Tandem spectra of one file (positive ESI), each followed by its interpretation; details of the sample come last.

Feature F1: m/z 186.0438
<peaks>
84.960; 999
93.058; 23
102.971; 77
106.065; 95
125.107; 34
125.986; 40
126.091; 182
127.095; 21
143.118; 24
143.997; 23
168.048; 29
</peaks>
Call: Reads as calcium adduct ion (CaC6H12NO3+). It comes off at 1.6 min.

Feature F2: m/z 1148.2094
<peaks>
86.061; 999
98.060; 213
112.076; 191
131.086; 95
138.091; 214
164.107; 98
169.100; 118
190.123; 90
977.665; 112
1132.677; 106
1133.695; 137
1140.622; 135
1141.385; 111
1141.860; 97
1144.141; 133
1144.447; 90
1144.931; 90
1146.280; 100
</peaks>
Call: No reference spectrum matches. No formula scored well. Small ions: 131.086 C10H11+, 112.076 C6H10NO+, 98.060 C5H8NO+, 86.061 C4H8NO+. It comes off at 1.6 min.

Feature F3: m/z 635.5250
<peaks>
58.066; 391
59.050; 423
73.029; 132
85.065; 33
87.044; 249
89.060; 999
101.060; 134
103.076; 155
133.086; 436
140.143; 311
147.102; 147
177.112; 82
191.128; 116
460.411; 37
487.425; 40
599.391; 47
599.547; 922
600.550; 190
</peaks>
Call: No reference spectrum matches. No formula scored well. Small ions: 147.102 C7H15O3+, 103.076 C5H11O2+, 101.060 C5H9O2+, 89.060 C4H9O2+, 87.044 C4H7O2+, 73.029 C3H5O2+. It comes off at 1.7 min.

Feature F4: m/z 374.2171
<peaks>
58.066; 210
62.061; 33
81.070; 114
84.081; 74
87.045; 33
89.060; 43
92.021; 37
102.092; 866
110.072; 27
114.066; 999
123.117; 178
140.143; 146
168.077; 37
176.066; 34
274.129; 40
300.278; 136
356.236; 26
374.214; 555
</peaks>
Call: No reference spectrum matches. No formula scored well. Small ions: 140.143 C9H18N+, 123.117 C9H15+, 114.066 C4H8N3O+, 102.092 C5H12NO+, 84.081 C5H10N+, 81.070 C6H9+. It comes off at 1.7 min.

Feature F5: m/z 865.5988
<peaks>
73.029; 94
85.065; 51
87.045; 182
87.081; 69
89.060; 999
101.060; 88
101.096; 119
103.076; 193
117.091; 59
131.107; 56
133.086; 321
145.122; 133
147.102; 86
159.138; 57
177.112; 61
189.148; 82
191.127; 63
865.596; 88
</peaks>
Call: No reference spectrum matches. No formula scored well. Small ions: 147.102 C7H15O3+, 145.122 C8H17O2+, 133.086 C6H13O3+, 131.107 C7H15O2+, 117.091 C6H13O2+, 103.076 C5H11O2+, 101.096 C6H13O+, 101.060 C5H9O2+, 89.060 C4H9O2+, 87.081 C5H11O+, 87.045 C4H7O2+, 85.065 C5H9O+, 73.029 C3H5O2+. It comes off at 2.0 min.

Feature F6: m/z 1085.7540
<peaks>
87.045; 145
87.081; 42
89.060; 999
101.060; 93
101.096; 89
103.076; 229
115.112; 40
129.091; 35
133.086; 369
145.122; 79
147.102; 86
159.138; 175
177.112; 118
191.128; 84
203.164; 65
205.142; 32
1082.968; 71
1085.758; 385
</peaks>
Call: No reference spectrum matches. No formula scored well. Small ions: 147.102 C7H15O3+, 133.086 C6H13O3+, 103.076 C5H11O2+, 101.096 C6H13O+, 101.060 C5H9O2+, 89.060 C4H9O2+, 87.045 C4H7O2+. It comes off at 2.2 min.

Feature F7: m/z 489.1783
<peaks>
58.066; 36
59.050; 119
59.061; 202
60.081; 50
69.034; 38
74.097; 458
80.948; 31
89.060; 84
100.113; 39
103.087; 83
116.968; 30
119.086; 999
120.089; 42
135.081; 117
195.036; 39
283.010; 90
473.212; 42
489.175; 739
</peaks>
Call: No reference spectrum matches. Tentative formulas, best first: C24H30N2O7P+ (score 0.40, explains 56%). Small ions: 135.081 C9H11O+, 119.086 C9H11+, 103.087 C4H11N2O+, 89.060 C4H9O2+, 74.097 C4H12N+. It comes off at 2.3 min.

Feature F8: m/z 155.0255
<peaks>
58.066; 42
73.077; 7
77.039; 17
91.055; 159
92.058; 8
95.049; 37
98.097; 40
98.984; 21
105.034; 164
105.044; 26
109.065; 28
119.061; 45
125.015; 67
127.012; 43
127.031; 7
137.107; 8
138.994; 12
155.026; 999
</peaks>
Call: Ion C8H8ClO+, likely [M+H]+ of C8H7ClO; structure open. It comes off at 2.9 min.
Structure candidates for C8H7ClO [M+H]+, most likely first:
- Phenacyl chloride, O=C(CCl)c1ccccc1 35%
- 1-(2-chlorophenyl)ethanone, CC(=O)c1ccccc1Cl 3%
- none of these 62%
Annotated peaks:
- m/z 155.026 precursor
- m/z 138.994 C7H4ClO+ (CH4 lost)
- m/z 127.031 C7H8Cl+ (CO lost)
- m/z 125.015 C7H6Cl+ (CH2O lost)
- m/z 105.034 C7H5O+ (CH3Cl lost)
- m/z 95.049 C6H7O+ (C2HCl lost)
- m/z 91.055 C7H7+ (CHClO lost)
- m/z 77.039 C6H5+ (C2H3ClO lost)

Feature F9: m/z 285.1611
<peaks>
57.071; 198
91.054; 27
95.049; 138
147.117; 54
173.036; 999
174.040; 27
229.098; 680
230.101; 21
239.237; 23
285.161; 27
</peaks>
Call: Best ion formula, uncertain: C15H26O3P+. The call may need more than this one scan. It comes off at 2.9 min.
Annotated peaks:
- m/z 285.161 precursor
- m/z 173.036 C7H10O3P+
- m/z 147.117 C11H15+
- m/z 57.071 C4H9+

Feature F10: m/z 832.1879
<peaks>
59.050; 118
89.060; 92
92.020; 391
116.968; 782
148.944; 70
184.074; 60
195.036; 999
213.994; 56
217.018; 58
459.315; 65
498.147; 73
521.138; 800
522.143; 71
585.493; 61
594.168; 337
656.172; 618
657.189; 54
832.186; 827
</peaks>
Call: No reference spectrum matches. No formula scored well. Small ions: 89.060 C4H9O2+. It comes off at 4.3 min.

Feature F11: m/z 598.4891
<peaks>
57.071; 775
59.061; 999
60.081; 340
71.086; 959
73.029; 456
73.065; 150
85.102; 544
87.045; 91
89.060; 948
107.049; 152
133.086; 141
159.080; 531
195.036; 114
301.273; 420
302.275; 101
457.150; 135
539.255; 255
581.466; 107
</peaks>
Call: Best ion formula, uncertain: C31H68NO9+. Likely class: Organooxygen compounds. It comes off at 4.7 min.
Annotated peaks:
- m/z 159.080 C11H11O+
- m/z 107.049 C7H7O+
- m/z 87.045 C4H7O2+
- m/z 85.102 C6H13+
- m/z 73.065 C4H9O+
- m/z 73.029 C3H5O2+
- m/z 71.086 C5H11+
- m/z 57.071 C4H9+

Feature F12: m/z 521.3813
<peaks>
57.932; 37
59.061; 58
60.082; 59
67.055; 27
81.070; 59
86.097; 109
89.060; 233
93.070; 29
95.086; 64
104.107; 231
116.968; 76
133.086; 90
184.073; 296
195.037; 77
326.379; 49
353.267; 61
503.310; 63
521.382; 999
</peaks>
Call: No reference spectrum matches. No formula scored well. Small ions: 133.086 C6H13O3+, 104.107 C5H14NO+, 95.086 C7H11+, 93.070 C7H9+, 89.060 C4H9O2+, 86.097 C5H12N+, 81.070 C6H9+. It comes off at 5.2 min.

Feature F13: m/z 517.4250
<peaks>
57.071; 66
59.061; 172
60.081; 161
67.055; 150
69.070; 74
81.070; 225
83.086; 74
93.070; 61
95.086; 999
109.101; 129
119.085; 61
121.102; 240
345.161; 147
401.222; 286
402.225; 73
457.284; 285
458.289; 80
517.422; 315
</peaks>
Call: Best ion formula, uncertain: C33H57O4+. It comes off at 6.1 min.
Annotated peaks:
- m/z 517.422 precursor
- m/z 121.102 C9H13+
- m/z 119.085 C9H11+
- m/z 109.101 C8H13+
- m/z 95.086 C7H11+
- m/z 93.070 C7H9+
- m/z 83.086 C6H11+
- m/z 81.070 C6H9+
- m/z 69.070 C5H9+
- m/z 67.055 C5H7+
- m/z 57.071 C4H9+

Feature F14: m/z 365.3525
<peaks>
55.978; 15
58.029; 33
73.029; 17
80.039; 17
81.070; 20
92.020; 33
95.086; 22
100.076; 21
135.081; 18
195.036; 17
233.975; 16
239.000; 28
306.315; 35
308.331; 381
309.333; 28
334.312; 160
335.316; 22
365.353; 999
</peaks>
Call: Ion formula C23H45N2O+; adduct and structure open. It comes off at 6.2 min.

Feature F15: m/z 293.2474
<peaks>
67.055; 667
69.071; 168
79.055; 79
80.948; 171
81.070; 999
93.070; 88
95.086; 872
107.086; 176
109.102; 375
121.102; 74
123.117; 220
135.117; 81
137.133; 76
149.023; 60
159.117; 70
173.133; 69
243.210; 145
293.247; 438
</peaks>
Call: Likely the lipid FA 18:3 methyl ester (C19H32O2, [M+H]+). It comes off at 7.6 min.
Annotated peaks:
- m/z 293.247 precursor
- m/z 159.117 C12H15+
- m/z 137.133 C10H17+
- m/z 135.117 C10H15+
- m/z 123.117 C9H15+
- m/z 121.102 C9H13+
- m/z 109.102 C8H13+
- m/z 107.086 C8H11+
- m/z 95.086 C7H11+
- m/z 93.070 C7H9+
- m/z 81.070 C6H9+
- m/z 79.055 C6H7+
- m/z 69.071 C5H9+
- m/z 67.055 C5H7+

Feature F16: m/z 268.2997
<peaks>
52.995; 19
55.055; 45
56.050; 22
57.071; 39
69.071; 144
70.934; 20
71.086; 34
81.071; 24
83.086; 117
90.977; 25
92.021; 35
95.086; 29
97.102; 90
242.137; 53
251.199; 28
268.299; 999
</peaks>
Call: [M+H]+ of C18H37N; a weak lead is 2-dodecyl-6-methylpiperidine, CCCCCCCCCCCCC1CCCC(C)N1 or something close to it. Likely class: Harmala alkaloids. It comes off at 7.9 min.
Structure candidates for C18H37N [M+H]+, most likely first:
- 2-dodecyl-6-methylpiperidine, CCCCCCCCCCCCC1CCCC(C)N1 33%
- Oleylamine, CCCCCCCCC=CCCCCCCCCN 5%
- none of these 62%
Annotated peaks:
- m/z 268.299 precursor
- m/z 97.102 C7H13+
- m/z 95.086 C7H11+
- m/z 83.086 C6H11+
- m/z 81.071 C6H9+
- m/z 71.086 C5H11+
- m/z 69.071 C5H9+
- m/z 57.071 C4H9+
- m/z 56.050 C3H6N+
- m/z 55.055 C4H7+

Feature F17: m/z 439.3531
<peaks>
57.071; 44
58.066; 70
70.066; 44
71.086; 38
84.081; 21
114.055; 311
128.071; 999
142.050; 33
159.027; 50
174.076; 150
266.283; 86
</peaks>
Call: Best ion formula, uncertain: C25H47N2O4+. It comes off at 8.2 min.
Annotated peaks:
- m/z 174.076 C7H12NO4+
- m/z 128.071 C6H10NO2+
- m/z 114.055 C5H8NO2+
- m/z 70.066 C4H8N+
- m/z 58.066 C3H8N+
- m/z 57.071 C4H9+

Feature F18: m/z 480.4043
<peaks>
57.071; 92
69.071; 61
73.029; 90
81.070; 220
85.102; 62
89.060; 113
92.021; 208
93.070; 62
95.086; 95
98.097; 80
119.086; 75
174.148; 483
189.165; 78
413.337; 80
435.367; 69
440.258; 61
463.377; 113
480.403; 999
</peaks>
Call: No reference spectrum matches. No formula scored well. Small ions: 119.086 C9H11+, 98.097 C6H12N+, 95.086 C7H11+, 93.070 C7H9+, 89.060 C4H9O2+, 85.102 C6H13+, 81.070 C6H9+, 73.029 C3H5O2+. It comes off at 8.6 min.

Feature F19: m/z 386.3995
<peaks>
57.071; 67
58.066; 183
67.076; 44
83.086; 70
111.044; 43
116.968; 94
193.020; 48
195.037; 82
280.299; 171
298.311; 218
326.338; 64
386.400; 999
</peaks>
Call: Best ion formula, uncertain: C24H52NO2+. It comes off at 10.4 min.

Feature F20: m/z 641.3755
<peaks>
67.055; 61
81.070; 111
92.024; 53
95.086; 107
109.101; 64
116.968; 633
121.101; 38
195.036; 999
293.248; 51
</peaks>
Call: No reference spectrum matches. No formula scored well. Small ions: 109.101 C8H13+, 95.086 C7H11+, 81.070 C6H9+, 67.055 C5H7+. It comes off at 11.3 min.

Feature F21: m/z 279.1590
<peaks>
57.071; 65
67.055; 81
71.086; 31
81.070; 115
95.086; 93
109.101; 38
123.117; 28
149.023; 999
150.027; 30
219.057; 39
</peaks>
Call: [M+H]+ of C16H22O4; a weak lead is Dibutyl phthalate, CCCCOC(=O)c1ccccc1C(=O)OCCCC or something close to it. Likely class: Benzene and substituted derivatives. It comes off at 11.9 min.
Structure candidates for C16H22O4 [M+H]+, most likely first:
- Dibutyl phthalate, CCCCOC(=O)c1ccccc1C(=O)OCCCC 66%
- Diisobutyl phthalate, CC(C)COC(=O)c1ccccc1C(=O)OCC(C)C 8%
- none of these 26%
Annotated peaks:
- m/z 149.023 C8H5O3+
- m/z 95.086 C7H11+
- m/z 81.070 C6H9+
- m/z 67.055 C5H7+
- m/z 57.071 C4H9+

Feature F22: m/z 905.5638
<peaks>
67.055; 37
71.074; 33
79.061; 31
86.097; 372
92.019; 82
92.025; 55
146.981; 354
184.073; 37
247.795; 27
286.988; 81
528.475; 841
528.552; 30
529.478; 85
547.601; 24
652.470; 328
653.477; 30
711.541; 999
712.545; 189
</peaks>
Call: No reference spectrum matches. No formula scored well. Small ions: 92.025 C4H2N3+, 86.097 C5H12N+. It comes off at 12.0 min.

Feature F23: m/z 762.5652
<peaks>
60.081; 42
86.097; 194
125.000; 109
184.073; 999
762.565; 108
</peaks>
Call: A weak lead: PC 33:1;O, C41H81NO9P, [M]+. It comes off at 12.0 min.
Annotated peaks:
- m/z 762.565 precursor
- m/z 184.073 C5H15NO4P+
- m/z 125.000 C2H6O4P+
- m/z 86.097 C5H12N+
- m/z 60.081 C3H10N+

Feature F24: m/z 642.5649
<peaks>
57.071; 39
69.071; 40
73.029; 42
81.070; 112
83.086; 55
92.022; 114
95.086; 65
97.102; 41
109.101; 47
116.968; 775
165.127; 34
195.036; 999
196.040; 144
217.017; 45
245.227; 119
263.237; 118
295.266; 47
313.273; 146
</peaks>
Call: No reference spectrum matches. No formula scored well. Small ions: 95.086 C7H11+, 83.086 C6H11+, 81.070 C6H9+. It comes off at 12.4 min.

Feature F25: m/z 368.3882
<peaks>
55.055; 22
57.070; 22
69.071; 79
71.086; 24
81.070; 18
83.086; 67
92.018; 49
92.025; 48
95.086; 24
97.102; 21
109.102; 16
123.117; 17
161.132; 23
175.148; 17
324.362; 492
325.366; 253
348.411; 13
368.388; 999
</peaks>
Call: Ion formula C24H50NO+; adduct and structure open. It comes off at 13.5 min.

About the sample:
Species: Homo sapiens
MS platform: Q-Exactive MS
Study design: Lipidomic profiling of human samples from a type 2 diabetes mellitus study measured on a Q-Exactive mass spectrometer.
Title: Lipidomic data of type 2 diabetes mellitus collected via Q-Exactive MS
Keywords: metabolomics
